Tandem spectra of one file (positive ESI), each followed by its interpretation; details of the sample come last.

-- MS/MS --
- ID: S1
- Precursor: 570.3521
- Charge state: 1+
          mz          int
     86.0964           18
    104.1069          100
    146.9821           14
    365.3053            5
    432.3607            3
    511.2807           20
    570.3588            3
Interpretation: Tentatively the lipid LPC 20:2 (C28H54NO7P, [M+Na]+). (p = 0.53). Observed at 6.6 min.
Assigned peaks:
m/z 570.3588 C28H54NNaO7P+ (precursor)
m/z 511.2807 C25H45NaO7P+ loss of C3H9N
m/z 365.3053 C23H41O3+
m/z 146.9821 C2H5NaO4P+
m/z 104.1069 C5H14NO+
m/z 86.0964 C5H12N+

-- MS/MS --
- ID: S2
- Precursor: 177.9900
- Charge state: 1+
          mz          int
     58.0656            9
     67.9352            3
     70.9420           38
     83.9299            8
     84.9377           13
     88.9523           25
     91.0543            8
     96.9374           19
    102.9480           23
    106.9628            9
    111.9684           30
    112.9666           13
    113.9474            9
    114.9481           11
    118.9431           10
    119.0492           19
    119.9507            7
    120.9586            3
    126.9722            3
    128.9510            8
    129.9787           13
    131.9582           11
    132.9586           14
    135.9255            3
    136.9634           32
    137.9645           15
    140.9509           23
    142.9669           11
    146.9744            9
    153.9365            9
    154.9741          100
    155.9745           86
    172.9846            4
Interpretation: Likely inorganic or metal-containing ion. (p = 0.80). Observed at 11.9 min.

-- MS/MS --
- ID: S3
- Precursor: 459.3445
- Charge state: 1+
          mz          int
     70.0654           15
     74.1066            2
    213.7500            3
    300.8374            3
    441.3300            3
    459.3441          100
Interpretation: By mass alone: 70.0654 C4H8N+. Often a marker: 70.0654 (proline immonium); isomers are possible. Observed at 6.0 min.

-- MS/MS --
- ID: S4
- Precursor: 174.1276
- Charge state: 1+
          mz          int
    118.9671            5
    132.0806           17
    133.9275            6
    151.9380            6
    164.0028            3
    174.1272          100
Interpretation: Likely formula C12H15N ([M+H]+, ion C12H16N+). Observed at 11.8 min.

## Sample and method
Source: Rattus
MS platform: Q Exactive
Study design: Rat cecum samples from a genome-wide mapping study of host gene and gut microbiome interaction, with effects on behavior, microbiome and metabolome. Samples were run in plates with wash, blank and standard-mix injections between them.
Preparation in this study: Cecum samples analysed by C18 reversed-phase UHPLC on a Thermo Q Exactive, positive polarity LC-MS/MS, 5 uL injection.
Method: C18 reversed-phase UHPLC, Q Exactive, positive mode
Material: cecum
Title: SEED - Rat Cecum
Repository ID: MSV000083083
